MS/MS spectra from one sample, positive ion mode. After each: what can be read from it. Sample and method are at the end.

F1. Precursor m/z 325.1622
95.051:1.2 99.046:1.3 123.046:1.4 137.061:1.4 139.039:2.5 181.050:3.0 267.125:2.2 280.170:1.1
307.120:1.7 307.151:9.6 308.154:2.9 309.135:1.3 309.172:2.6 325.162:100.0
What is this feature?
Ion C15H26NaO6+, likely [M+Na]+ of C15H26O6; structure open. RT = 102 s

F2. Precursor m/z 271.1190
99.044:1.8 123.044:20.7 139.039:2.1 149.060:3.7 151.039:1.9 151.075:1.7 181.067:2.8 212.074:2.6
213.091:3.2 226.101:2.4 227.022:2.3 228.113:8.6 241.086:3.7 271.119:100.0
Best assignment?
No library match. Ranked ion formulas (unconfirmed): C14H15N4O2+ 0.86. If right, neutral C14H14N4O2, [M+H]+. Assuming C14H15N4O2+: fragment formulas: 228.113 C13H14N3O+, 151.075 C9H11O2+, 149.060 C9H9O2+, 123.044 C7H7O2+, 99.044 C5H7O2+. Mass differences fit HNCO to 228.113. RT = 102 s

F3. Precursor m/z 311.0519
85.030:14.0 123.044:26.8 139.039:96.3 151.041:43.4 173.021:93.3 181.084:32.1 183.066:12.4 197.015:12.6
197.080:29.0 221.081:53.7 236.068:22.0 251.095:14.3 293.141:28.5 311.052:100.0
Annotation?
Ion formula C15H12NaO6+; adduct and structure open. This ion alone may not settle the call. RT = 103 s

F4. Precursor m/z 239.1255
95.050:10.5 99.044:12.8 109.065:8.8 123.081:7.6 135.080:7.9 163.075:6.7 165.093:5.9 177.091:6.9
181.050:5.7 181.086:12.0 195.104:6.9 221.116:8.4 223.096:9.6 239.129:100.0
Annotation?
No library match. Ranked ion formulas (unconfirmed): C11H20NaO4+ 0.12. Mass differences fit H2O to 221.116. Low-mass fragments fit 99.044 C5H7O2+. RT = 103 s

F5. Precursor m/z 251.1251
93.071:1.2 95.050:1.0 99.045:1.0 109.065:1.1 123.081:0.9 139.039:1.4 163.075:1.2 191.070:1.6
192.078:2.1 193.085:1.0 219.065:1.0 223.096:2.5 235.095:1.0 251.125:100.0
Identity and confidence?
Ion C12H20NaO4+, likely [M+Na]+ of C12H20O4; structure open. RT = 104 s

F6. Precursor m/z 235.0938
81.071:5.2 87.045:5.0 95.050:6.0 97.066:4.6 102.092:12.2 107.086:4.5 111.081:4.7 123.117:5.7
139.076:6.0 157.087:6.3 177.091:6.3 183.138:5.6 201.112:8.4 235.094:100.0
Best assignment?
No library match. No confident formula. Low-mass fragments fit 157.087 C8H13O3+, 139.076 C8H11O2+, 123.117 C9H15+, 111.081 C7H11O+, 107.086 C8H11+, 102.092 C5H12NO+, 95.050 C6H7O+, 87.045 C4H7O2+. RT = 104 s

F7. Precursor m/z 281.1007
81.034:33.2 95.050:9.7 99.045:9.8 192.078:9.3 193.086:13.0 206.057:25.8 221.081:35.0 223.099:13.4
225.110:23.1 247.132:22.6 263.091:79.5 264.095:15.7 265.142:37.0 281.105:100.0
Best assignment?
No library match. No confident formula. Mass differences fit H2O to 263.091, C2H4O2 to 221.081. Low-mass fragments fit 99.045 C5H7O2+, 95.050 C6H7O+, 81.034 C5H5O+. RT = 105 s

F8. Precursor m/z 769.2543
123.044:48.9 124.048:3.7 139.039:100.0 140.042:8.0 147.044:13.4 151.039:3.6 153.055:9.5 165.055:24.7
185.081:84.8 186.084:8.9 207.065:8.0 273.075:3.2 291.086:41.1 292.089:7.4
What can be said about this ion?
Tentative composition C35H45O19+. RT = 105 s.
Peak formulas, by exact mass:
123.044: C7H7O2+
139.039: C7H7O3+
147.044: C9H7O2+
153.055: C8H9O3+
165.055: C9H9O3+
185.081: C9H13O4+
207.065: C11H11O4+
291.086: C15H15O6+

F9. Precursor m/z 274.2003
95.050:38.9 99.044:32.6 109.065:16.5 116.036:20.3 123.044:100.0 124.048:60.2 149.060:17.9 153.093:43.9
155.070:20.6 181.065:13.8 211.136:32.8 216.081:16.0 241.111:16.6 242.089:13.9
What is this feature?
Tentative composition C14H28NO4+. A better scan would help confirm this. Much of the strong signal is not assigned to this ion. RT = 106 s

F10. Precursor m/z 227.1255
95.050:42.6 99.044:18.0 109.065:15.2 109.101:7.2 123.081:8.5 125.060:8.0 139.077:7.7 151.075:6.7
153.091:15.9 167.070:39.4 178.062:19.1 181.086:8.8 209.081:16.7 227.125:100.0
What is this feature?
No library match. No confident formula. RT = 107 s

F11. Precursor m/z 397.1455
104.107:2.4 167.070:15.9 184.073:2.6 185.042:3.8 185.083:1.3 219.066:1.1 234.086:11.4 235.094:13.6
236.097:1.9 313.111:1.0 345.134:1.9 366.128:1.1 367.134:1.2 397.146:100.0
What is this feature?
Ion C17H26NaO9+, likely [M+Na]+ of C17H26O9; structure open. RT = 108 s.
Ranked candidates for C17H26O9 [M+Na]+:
0.25 Dihydrosyringin, COc1cc(CCCO)cc(OC)c1OC1OC(CO)C(O)C(O)C1O
0.75 something else
Peak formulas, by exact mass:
167.070: C9H11O3+
184.073: C9H12O4+•
185.042: C6H10NaO5+
234.086: C11H15NaO4+•
235.094: C11H16NaO4+ loss of C6H10O5
397.146: C17H26NaO9+ precursor

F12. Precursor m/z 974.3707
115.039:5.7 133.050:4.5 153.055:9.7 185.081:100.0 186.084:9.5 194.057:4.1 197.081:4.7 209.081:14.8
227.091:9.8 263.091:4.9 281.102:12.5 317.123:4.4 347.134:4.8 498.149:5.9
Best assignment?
Tentative composition C40H64NO26+. RT = 109 s.
Peak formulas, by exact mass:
115.039: C5H7O3+
133.050: C5H9O4+
153.055: C8H9O3+
185.081: C9H13O4+
197.081: C10H13O4+
209.081: C11H13O4+
227.091: C11H15O5+
263.091: C14H15O5+
281.102: C14H17O6+
317.123: C14H21O8+
347.134: C15H23O9+
498.149: C36H20NO2+

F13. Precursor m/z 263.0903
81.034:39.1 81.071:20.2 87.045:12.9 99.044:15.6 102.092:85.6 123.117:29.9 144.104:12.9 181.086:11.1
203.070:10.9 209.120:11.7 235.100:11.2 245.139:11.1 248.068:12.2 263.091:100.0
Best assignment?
Tentative composition C14H15O5+. A better scan would help confirm this. RT = 112 s.
Peak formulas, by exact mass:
81.034: C5H5O+ loss of C9H10O4
81.071: C6H9+ loss of C8H6O5
87.045: C4H7O2+ loss of C10H8O3
99.044: C5H7O2+ loss of C9H8O3
181.086: C10H13O3+ loss of C4H2O2
203.070: C12H11O3+ loss of C2H4O2
248.068: C13H12O5+•
263.091: C14H15O5+ precursor

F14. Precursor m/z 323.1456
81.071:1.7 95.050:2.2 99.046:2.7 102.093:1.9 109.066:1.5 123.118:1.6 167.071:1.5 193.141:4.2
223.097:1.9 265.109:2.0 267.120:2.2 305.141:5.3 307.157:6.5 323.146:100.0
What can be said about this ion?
Tentative composition C15H24NaO6+. A better scan would help confirm this. RT = 112 s

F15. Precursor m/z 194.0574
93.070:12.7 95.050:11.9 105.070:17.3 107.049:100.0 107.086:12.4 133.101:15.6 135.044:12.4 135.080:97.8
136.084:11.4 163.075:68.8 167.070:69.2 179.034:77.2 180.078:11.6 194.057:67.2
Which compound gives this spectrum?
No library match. No confident formula. Low-mass fragments fit 95.050 C6H7O+. RT = 112 s

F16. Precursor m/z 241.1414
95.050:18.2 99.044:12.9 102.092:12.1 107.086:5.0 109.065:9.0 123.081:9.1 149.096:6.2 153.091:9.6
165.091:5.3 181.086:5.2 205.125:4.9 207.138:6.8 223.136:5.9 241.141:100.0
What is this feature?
Tentative composition C11H22NaO4+. A better scan would help confirm this. RT = 113 s.
Peak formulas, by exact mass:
95.050: C6H7O+ loss of C5H15NaO3
99.044: C5H7O2+ loss of C6H15NaO2
107.086: C8H11+ loss of C3H11NaO4
109.065: C7H9O+ loss of C4H13NaO3
241.141: C11H22NaO4+ precursor

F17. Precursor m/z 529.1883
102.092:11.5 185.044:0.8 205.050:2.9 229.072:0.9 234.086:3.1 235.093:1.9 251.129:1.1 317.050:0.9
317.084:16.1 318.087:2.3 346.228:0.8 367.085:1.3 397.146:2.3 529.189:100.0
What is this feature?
Ion C22H34NaO13+, likely [M+Na]+ of C22H34O13; structure open. RT = 113 s.
Peak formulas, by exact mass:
185.044: C8H9O5+
205.050: C11H9O4+
234.086: C11H15NaO4+•
317.050: C12H13O10+
317.084: C11H18NaO9+
367.085: C11H20NaO12+ loss of C11H14O
397.146: C17H26NaO9+ loss of C5H8O4
529.189: C22H34NaO13+ precursor

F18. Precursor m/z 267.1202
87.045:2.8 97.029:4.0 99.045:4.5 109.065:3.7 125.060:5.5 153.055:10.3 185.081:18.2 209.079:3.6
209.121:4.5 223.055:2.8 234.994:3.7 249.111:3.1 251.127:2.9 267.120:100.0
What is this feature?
Ion C12H20NaO5+, likely [M+Na]+ of C12H20O5; structure open. A better scan would help confirm this. RT = 114 s.
Peak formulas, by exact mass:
87.045: C4H7O2+ loss of C8H13NaO3
97.029: C5H5O2+ loss of C7H15NaO3
99.045: C5H7O2+ loss of C7H13NaO3
109.065: C7H9O+ loss of C5H11NaO4
125.060: C7H9O2+ loss of C5H11NaO3
153.055: C8H9O3+ loss of C4H11NaO2
185.081: C9H13O4+ loss of C3H7NaO
209.079: C9H14NaO4+ loss of C3H6O
249.111: C12H18NaO4+ loss of H2O
267.120: C12H20NaO5+ precursor

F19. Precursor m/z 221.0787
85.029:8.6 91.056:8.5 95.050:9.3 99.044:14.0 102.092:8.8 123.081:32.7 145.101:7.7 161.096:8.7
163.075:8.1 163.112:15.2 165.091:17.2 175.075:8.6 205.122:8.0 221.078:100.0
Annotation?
Ion C10H14NaO4+, likely [M+Na]+ of C10H14O4; structure open. RT = 115 s.
Ranked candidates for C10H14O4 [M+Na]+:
0.08 Guaifenesin, COc1ccccc1OCC(O)CO
0.05 Stagonolide d, CC1OC(=O)CCC(O)C=CC2OC12
0.87 something else
Peak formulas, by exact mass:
85.029: C4H5O2+ loss of C6H9NaO2
95.050: C6H7O+ loss of C4H7NaO3
99.044: C5H7O2+ loss of C5H7NaO2
163.075: C10H11O2+ loss of H3NaO2
221.078: C10H14NaO4+ precursor

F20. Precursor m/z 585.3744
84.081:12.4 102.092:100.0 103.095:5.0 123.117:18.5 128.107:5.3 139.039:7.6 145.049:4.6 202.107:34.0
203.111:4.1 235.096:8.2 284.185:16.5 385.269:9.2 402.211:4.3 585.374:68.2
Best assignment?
Tentative composition C30H53N2O9+. RT = 116 s.
Ranked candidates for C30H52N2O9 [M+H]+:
0.10 CC1(C)CC(OC(=O)CCC(=O)OC2CC(C)(C)N(CCOC(=O)CCC(=O)O)C(C)(C)C2)CC(C)(C)N1CCO (in silico)
0.90 something else
Peak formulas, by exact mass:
84.081: C5H10N+
102.092: C5H12NO+
123.117: C9H15+
128.107: C7H14NO+
139.039: C7H7O3+
145.049: C6H9O4+
202.107: C9H16NO4+
235.096: C13H15O4+
284.185: C15H26NO4+
385.269: C20H37N2O5+
402.211: C19H32NO8+ loss of C11H21NO
585.374: C30H53N2O9+ precursor

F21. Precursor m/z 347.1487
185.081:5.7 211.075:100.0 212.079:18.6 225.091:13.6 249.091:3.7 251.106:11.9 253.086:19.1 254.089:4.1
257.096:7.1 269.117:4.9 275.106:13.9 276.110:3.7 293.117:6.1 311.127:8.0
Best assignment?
[M+H]+ of C19H22O6; a weak lead is Oc1ccc2cc1-c1cc(ccc1O)CC(O)C(O)CC(O)C(O)C2 or something close to it. RT = 118 s.
Ranked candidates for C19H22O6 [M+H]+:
0.35 Oc1ccc2cc1-c1cc(ccc1O)CC(O)C(O)CC(O)C(O)C2
0.11 Oc1ccc2cc1-c1cc(ccc1O)CC(O)C(O)C(O)CC(O)C2
0.54 something else
Peak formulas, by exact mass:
185.081: C9H13O4+ loss of C10H10O2
211.075: C14H11O2+ loss of C5H12O4
225.091: C15H13O2+ loss of C4H10O4
251.106: C17H15O2+ loss of C2H8O4
253.086: C16H13O3+ loss of C3H10O3
257.096: C19H13O+ loss of H10O5
269.117: C17H17O3+ loss of C2H6O3
275.106: C19H15O2+ loss of H8O4
293.117: C19H17O3+ loss of 3 H2O
311.127: C19H19O4+ loss of 2 H2O

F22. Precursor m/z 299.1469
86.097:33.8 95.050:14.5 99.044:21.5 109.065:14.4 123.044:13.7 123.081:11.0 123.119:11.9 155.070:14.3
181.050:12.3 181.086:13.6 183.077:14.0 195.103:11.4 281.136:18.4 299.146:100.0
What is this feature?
[M+Na]+ of C14H20N4O2; a weak lead is Coumaroyl agmatine, NC(N)=NCCCCNC(=O)C=Cc1ccc(O)cc1 or something close to it. This ion alone may not settle the call. RT = 120 s.
Peak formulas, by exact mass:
86.097: C5H12N+
95.050: C6H7O+
99.044: C5H7O2+
109.065: C7H9O+ loss of C7H11N4NaO
123.044: C7H7O2+ loss of C7H13N4Na
155.070: C9H10NNa+•
181.050: C10H8NNaO+•
183.077: C9H10N3Na+•
195.103: C12H14NNa+•
299.146: C14H20N4NaO2+ precursor

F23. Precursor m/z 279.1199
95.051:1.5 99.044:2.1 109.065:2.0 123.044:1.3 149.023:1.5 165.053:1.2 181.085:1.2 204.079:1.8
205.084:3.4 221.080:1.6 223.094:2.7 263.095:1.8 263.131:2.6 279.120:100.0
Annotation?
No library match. No confident formula. Low-mass fragments fit 123.044 C7H7O2+, 109.065 C7H9O+, 99.044 C5H7O2+. RT = 122 s

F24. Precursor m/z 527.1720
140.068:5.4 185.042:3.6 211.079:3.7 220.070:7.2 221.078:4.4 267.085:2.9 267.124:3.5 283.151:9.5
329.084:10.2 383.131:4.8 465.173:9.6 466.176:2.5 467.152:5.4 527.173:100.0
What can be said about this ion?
Ion C22H32NaO13+, likely [M+Na]+ of C22H32O13; structure open. RT = 122 s.
Ranked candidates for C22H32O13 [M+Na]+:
0.10 COc1cc(CC(O)CO)ccc1OC1OC(COC(=O)CC(C)(O)CC(=O)O)C(O)C(O)C1O (in silico)
0.90 something else
Peak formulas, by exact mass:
185.042: C6H10NaO5+
220.070: C10H13NaO4+•
221.078: C10H14NaO4+
267.085: C11H16NaO6+
283.151: C13H24NaO5+
329.084: C12H18NaO9+ loss of C10H14O4
383.131: C16H24NaO9+ loss of C6H8O4
465.173: C21H30NaO10+ loss of CH2O3
467.152: C20H28NaO11+ loss of C2H4O2
527.173: C22H32NaO13+ precursor

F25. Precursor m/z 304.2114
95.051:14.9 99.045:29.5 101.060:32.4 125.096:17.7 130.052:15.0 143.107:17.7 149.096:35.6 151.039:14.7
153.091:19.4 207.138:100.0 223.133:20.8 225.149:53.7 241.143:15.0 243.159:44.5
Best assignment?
Ion C15H30NO5+, likely [M+NH4]+ of C15H26O5; structure open. A better scan would help confirm this. RT = 123 s.
Peak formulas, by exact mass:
99.045: C5H7O2+
101.060: C5H9O2+
143.107: C8H15O2+ loss of C7H15NO3
151.039: C8H7O3+ loss of C7H23NO2
207.138: C13H19O2+ loss of C2H11NO3
223.133: C13H19O3+ loss of C2H11NO2
225.149: C13H21O3+ loss of C2H9NO2
241.143: C13H21O4+ loss of C2H9NO
243.159: C13H23O4+ loss of C2H7NO

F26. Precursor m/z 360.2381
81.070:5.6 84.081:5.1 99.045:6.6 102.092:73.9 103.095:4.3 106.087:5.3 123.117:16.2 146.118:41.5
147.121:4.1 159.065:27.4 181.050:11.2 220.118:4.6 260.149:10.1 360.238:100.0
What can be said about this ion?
Ion C18H34NO6+, likely [M+H]+ of C18H33NO6; structure open. A better scan would help confirm this. RT = 123 s.
Peak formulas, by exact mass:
81.070: C6H9+
84.081: C5H10N+
99.045: C5H7O2+
102.092: C5H12NO+
106.087: C4H12NO2+
123.117: C9H15+
146.118: C7H16NO2+
159.065: C7H11O4+
181.050: C9H9O4+ loss of C9H25NO2
220.118: C9H18NO5+ loss of C9H16O
260.149: C12H22NO5+ loss of C6H12O
360.238: C18H34NO6+ precursor

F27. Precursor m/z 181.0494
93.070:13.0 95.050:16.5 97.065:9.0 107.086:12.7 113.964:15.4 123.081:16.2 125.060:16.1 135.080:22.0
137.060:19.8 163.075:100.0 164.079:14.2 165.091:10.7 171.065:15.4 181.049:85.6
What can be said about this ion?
Ion formula C9H9O4+; adduct and structure open. May be an in-source fragment. Much of the strong signal is not assigned to this ion. RT = 123 s

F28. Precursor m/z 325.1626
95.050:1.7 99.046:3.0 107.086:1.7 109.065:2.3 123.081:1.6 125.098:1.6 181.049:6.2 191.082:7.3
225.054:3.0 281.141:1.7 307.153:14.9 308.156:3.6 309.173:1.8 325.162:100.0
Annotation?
Tentative composition C15H26NaO6+. A better scan would help confirm this. RT = 124 s

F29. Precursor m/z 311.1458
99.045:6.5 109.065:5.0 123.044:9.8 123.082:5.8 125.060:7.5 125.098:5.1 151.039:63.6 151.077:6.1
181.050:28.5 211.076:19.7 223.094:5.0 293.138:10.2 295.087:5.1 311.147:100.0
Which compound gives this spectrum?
Tentative composition C14H24NaO6+. This ion alone may not settle the call. RT = 124 s.
Peak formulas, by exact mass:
99.045: C5H7O2+
109.065: C7H9O+
123.044: C7H7O2+ loss of C7H17NaO4
125.060: C7H9O2+ loss of C7H15NaO4
151.039: C8H7O3+ loss of C6H17NaO3
223.094: C10H16NaO4+ loss of C4H8O2
311.147: C14H24NaO6+ precursor

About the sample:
Listed for the study as a whole: Homo sapiens, environmental samples
MS platform: Orbitrap (Q-Exactive)
Study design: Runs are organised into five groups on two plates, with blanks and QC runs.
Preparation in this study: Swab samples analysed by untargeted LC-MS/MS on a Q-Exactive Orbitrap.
Material: swab
